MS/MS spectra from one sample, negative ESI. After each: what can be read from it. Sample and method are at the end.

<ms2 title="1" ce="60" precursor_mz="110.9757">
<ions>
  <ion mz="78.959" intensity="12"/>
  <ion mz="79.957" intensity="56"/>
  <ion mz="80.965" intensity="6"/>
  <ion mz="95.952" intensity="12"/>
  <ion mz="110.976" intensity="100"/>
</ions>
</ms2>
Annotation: Probably not a sample metabolite as such: magnesium adduct ion, MgC3H3OS-. Confidence 0.68. Retention 6.1 min.

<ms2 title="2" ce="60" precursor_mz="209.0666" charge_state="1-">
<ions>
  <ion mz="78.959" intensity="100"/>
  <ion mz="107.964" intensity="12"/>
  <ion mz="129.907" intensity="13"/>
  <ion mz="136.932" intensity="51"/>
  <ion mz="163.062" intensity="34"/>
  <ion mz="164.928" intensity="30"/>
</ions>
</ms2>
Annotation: Ion formula probably C7H13O7-. Some main peaks are unassigned, so the spectrum may be mixed. Retention 5.7 min.

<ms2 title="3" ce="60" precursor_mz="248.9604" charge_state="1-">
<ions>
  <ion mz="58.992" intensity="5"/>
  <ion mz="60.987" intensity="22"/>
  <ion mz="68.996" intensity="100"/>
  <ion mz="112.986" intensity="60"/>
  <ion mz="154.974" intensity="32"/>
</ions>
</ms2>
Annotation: Reads as inorganic or metal-containing ion. Confidence 0.80. Retention 6.0 min.

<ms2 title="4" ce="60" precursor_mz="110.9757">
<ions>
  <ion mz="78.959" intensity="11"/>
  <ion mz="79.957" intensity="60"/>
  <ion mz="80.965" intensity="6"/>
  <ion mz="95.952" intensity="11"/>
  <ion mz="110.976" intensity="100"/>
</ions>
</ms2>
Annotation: [M-H]- of CH4O4S, probably Methyl bisulfate, COS(=O)(=O)O. Likely class: Organic sulfuric acids and derivatives. Confidence 0.81. Retention 6.3 min.
Possible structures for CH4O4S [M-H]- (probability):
  0.81 Methyl bisulfate, COS(=O)(=O)O
  0.19 other

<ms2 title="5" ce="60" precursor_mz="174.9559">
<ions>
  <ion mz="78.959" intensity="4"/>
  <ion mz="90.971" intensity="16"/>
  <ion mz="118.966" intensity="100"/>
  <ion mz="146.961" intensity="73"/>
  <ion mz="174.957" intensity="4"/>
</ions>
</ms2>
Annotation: Probably not a sample metabolite as such: calcium adduct ion, CaC3H3O6-. Confidence 0.89. Retention 5.7 min.

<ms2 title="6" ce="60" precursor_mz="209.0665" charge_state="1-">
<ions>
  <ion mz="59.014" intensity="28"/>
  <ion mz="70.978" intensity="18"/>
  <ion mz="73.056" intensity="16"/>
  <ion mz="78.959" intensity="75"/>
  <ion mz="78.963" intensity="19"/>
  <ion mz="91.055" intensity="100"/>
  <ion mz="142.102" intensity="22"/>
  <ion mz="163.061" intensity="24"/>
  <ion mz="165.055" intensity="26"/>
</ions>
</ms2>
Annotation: Fragment formulas: 163.061 C6H11O5-, 59.014 C2H3O2-. The ion is C7H13O7-. Some main peaks are unassigned, so the spectrum may be mixed. Retention 6.0 min.

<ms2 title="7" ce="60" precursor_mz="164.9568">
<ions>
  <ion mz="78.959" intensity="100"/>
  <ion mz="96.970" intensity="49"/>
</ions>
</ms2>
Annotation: Ion CH3NaO6P-, likely [M+Na-2H]- of CH5O6P; structure open. This ion alone may not settle the call. Confidence 0.74. Retention 6.3 min.

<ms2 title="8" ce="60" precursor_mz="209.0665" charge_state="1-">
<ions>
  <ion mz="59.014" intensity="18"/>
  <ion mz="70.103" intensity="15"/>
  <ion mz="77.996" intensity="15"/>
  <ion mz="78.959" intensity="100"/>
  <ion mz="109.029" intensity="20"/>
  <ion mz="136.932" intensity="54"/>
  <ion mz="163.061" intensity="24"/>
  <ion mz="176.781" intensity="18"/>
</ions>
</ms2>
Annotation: Assigned ions: 163.061 C6H11O5-, 109.029 C6H5O2-. The ion is C7H13O7-. Some main peaks are unassigned, so the spectrum may be mixed. Retention 6.2 min.

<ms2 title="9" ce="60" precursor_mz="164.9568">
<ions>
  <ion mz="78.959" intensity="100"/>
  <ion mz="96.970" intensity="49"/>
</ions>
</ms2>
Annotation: [M+Na-2H]- of CH5O6P; a weak lead is dihydroxymethyl dihydrogen phosphate, O=P(O)(O)OC(O)O or something close to it. This ion alone may not settle the call. Confidence 0.51. Retention 5.9 min.

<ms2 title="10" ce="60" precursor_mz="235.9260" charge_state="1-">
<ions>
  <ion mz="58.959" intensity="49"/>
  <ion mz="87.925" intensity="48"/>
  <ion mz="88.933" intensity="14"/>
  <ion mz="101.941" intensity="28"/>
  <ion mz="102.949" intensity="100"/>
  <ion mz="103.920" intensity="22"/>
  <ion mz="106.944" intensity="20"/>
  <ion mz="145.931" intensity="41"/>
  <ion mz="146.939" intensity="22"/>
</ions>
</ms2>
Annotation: Reads as inorganic or metal-containing ion. Confidence 0.80. Retention 5.8 min.

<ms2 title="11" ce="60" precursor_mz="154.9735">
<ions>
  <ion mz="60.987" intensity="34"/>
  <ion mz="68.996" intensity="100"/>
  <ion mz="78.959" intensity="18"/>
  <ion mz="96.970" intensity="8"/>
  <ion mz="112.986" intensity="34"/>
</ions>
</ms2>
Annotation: Reads as inorganic or metal-containing ion. Confidence 0.80. Retention 6.3 min.

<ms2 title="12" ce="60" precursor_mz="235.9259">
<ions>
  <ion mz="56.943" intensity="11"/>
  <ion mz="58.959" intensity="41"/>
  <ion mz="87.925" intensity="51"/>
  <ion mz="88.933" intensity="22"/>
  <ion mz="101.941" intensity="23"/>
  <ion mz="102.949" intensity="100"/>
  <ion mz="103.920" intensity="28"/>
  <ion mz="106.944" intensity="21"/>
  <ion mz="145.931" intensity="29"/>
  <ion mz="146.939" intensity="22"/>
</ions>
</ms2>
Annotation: Reads as inorganic or metal-containing ion. Confidence 0.80. Retention 6.0 min.

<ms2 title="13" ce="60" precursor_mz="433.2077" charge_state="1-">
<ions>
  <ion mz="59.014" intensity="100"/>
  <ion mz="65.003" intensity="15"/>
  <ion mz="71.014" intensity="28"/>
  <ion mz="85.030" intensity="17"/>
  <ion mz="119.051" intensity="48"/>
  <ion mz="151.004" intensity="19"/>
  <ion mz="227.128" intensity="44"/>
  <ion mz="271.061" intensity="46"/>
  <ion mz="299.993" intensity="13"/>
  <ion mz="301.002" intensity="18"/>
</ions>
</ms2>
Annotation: Assigned ions: 227.128 C12H19O4-, 119.051 C8H7O-, 85.030 C4H5O2-, 71.014 C3H3O2-, 65.003 C4HO-, 59.014 C2H3O2-. Ion formula probably C20H33O10-. Confidence 0.68. Retention 5.9 min.

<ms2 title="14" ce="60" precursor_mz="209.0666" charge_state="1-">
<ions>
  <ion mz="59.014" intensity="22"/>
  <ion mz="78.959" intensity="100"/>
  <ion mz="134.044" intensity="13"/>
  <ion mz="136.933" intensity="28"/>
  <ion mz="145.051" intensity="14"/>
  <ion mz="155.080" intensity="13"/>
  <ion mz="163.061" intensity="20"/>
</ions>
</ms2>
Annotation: Main product ions: 163.061 C6H11O5-, 145.051 C6H9O4-, 59.014 C2H3O2-. The ion is C7H13O7-. Some main peaks are unassigned, so the spectrum may be mixed. Retention 5.9 min.

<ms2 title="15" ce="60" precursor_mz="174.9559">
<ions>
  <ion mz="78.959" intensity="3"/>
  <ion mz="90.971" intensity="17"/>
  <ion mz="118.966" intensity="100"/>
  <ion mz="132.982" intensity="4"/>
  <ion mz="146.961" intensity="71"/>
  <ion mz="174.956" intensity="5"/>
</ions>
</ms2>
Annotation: Probably not a sample metabolite as such: calcium adduct ion, CaC3H3O6-. Confidence 0.89. Retention 6.4 min.

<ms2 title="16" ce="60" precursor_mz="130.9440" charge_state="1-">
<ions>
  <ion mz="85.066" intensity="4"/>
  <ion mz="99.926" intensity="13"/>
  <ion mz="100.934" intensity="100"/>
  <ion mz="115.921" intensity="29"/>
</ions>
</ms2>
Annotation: Reads as inorganic or metal-containing ion. Confidence 0.80. Retention 6.1 min.

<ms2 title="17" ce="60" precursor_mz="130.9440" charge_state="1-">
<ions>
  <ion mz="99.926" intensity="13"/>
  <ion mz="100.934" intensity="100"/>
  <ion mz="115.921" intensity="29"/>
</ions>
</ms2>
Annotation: Reads as inorganic or metal-containing ion. Confidence 0.80. Retention 6.3 min.

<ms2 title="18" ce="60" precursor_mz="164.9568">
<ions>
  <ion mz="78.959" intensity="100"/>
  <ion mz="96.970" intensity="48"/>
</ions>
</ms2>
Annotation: Ion formula probably CH3NaO6P-. This ion alone may not settle the call. Confidence 0.70. Retention 6.1 min.

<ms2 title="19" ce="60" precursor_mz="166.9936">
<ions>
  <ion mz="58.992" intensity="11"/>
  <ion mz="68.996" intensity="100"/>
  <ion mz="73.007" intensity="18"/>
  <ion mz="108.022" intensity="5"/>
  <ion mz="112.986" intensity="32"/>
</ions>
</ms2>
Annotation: [M-H]- of C3H2F6O, probably Hexafluoro-2-propanol, OC(C(F)(F)F)C(F)(F)F. Confidence 0.72. Retention 6.1 min.
Possible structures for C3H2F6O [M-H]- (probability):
  0.72 Hexafluoro-2-propanol, OC(C(F)(F)F)C(F)(F)F
  0.28 other

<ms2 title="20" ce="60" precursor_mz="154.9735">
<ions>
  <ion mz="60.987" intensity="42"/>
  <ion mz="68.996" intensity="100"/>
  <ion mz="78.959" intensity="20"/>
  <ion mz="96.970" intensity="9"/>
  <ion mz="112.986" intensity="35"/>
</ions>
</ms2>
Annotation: Reads as inorganic or metal-containing ion. Confidence 0.80. Retention 6.1 min.

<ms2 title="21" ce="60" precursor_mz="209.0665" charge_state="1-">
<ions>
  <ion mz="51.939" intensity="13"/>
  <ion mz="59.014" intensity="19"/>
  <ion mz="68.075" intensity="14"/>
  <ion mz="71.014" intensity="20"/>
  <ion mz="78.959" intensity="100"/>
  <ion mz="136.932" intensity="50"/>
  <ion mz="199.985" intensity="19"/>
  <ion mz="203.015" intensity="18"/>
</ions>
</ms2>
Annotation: Fragments: 71.014 C3H3O2-, 59.014 C2H3O2-. Ion formula probably C7H13O7-. Some main peaks are unassigned, so the spectrum may be mixed. Retention 6.3 min.

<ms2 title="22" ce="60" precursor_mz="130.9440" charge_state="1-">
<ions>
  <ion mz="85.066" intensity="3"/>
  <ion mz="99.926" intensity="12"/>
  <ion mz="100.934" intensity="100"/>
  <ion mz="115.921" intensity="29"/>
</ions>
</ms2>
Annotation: Reads as inorganic or metal-containing ion. Confidence 0.80. Retention 5.8 min.

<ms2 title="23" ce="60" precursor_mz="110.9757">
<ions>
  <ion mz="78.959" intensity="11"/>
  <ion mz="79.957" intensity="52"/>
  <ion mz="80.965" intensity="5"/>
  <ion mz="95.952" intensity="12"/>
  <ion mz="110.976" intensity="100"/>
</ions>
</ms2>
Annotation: Probably not a sample metabolite as such: magnesium adduct ion, MgC3H3OS-. Confidence 0.68. Retention 5.8 min.

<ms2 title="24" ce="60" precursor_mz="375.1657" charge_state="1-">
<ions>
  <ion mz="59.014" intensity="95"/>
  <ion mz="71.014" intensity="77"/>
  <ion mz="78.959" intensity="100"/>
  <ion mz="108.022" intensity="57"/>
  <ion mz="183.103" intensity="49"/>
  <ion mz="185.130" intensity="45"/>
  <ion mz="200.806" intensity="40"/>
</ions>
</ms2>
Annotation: Fragments: 183.103 C10H15O3-, 71.014 C3H3O2-, 59.014 C2H3O2-. The ion is C17H27O9-. Confidence 0.90. Retention 5.8 min.

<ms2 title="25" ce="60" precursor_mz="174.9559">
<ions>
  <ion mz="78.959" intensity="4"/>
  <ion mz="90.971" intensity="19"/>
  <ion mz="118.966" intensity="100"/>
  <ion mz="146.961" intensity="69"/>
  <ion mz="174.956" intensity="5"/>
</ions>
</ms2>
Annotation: Probably not a sample metabolite as such: calcium adduct ion, CaC3H3O6-. Confidence 0.89. Retention 6.1 min.

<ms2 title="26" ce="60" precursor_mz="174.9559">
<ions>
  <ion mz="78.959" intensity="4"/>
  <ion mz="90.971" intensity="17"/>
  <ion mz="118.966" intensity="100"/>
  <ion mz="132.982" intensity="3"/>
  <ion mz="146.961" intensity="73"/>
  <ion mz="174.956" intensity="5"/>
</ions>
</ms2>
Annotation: Probably not a sample metabolite as such: calcium adduct ion, CaC3H3O6-. Confidence 0.89. Retention 5.9 min.

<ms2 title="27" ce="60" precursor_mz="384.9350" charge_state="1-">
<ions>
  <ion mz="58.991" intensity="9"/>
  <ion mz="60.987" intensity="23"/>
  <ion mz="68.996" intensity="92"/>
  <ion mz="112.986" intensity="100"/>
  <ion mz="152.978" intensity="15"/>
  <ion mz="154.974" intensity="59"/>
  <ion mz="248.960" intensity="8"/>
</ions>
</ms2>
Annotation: Reads as inorganic or metal-containing ion. Confidence 0.80. Retention 6.3 min.

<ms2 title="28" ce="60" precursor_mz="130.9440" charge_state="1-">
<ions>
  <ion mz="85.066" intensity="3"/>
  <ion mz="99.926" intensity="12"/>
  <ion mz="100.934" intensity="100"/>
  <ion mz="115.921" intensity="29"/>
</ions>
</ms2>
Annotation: Reads as inorganic or metal-containing ion. Confidence 0.80. Retention 6.0 min.

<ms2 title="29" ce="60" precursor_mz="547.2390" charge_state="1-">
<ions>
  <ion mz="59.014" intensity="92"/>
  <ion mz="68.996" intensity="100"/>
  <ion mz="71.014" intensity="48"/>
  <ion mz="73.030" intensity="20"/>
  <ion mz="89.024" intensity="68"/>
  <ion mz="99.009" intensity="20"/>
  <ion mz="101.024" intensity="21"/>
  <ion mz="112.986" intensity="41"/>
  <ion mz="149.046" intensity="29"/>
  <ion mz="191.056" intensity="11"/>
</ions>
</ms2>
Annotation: Fragments: 149.046 C5H9O5-, 101.024 C4H5O3-, 89.024 C3H5O3-, 73.030 C3H5O2-, 71.014 C3H3O2-, 59.014 C2H3O2-. The ion is C25H39O13-. Confidence 0.98. Retention 6.3 min.

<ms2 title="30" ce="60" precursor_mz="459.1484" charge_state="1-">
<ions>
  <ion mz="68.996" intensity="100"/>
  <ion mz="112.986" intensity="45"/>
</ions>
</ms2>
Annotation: Ion formula probably C18H28NaO12-. This ion alone may not settle the call. Confidence 0.85. Retention 6.0 min.

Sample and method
Source: Quercus ilex
Instrument: Thermo Q Exactive Orbitrap
Run details: time: day 12; method: negative mode; material: leaf; treatment: combined stress (P. cinnamomi inoculation plus drought); chromatography: Reversed phase; ACQUITY UPLC BEH C18 (100 x 2.1mm,1.7um)
Dataset: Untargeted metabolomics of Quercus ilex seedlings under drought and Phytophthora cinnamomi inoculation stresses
